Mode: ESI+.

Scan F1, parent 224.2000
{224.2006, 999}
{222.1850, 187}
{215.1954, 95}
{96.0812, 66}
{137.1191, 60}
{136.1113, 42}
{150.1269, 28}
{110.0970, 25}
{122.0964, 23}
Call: Best ion formula, uncertain: C14H26NO+. RT = 308 s

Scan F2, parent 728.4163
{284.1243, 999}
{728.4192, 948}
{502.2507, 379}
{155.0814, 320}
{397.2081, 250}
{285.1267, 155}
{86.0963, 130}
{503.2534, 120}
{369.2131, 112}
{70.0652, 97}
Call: Fragments with one fitting formula: 86.0963 C5H12N+, 70.0652 C4H8N+. Formula: undetermined. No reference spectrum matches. RT = 314 s

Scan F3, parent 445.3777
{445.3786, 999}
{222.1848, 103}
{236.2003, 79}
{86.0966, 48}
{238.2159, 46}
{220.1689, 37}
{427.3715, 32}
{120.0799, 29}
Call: Likely formula C28H48N2O2 ([M+H]+, ion C28H49N2O2+). Confidence 0.73. RT = 322 s.
Peak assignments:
- 86.0966: C5H12N+
- 220.1689: C14H22NO+
- 222.1848: C14H24NO+
- 236.2003: C15H26NO+
- 238.2159: C15H28NO+
- 445.3786: precursor

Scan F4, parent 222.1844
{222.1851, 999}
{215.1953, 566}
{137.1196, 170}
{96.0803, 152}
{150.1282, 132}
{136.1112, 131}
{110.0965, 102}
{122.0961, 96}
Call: Likely formula C14H23NO ([M+H]+, ion C14H24NO+). A better scan would help confirm this. Confidence 0.78. RT = 311 s.
Peak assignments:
- 96.0803: C6H10N+
- 110.0965: C7H12N+
- 122.0961: C8H12N+
- 136.1112: C9H14N+
- 150.1282: C10H16N+
- 222.1851: precursor
Ranked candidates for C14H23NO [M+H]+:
- 0.15 C#CCN1CCCC2(CCOC(C)(C)C2)C1
- 0.85 none of these

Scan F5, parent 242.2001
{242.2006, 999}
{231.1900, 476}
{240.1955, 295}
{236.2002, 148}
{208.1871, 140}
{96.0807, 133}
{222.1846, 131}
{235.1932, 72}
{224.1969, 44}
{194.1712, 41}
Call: Formula: undetermined. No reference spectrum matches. RT = 316 s

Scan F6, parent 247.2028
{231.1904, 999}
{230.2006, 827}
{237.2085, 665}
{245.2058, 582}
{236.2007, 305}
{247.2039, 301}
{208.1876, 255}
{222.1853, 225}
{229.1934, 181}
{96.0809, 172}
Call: Precursor loses H2O to 229.1934. Formula: undetermined. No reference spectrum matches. RT = 324 s

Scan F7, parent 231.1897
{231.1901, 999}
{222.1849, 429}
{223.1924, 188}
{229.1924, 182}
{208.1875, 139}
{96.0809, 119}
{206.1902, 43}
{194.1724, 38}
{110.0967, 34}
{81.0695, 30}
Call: Formula: undetermined. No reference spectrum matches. RT = 322 s

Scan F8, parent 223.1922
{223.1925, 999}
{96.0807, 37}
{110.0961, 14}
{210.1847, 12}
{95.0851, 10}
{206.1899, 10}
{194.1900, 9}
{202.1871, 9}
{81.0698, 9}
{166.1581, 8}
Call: Fragments with one fitting formula: 110.0961 C7H12N+, 96.0807 C6H10N+. Ranked ion formulas (unconfirmed): C12H23N4+ 0.14. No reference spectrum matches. RT = 319 s

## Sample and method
Organism: Xestospongia (sponge)
Sample: method: C18 reversed phase, positive ESI, Bruker ImpactII Qq-TOF; extract: dichloromethane-methanol (1:1); material: frozen sponge tissue; setting: Solomon Islands
Title: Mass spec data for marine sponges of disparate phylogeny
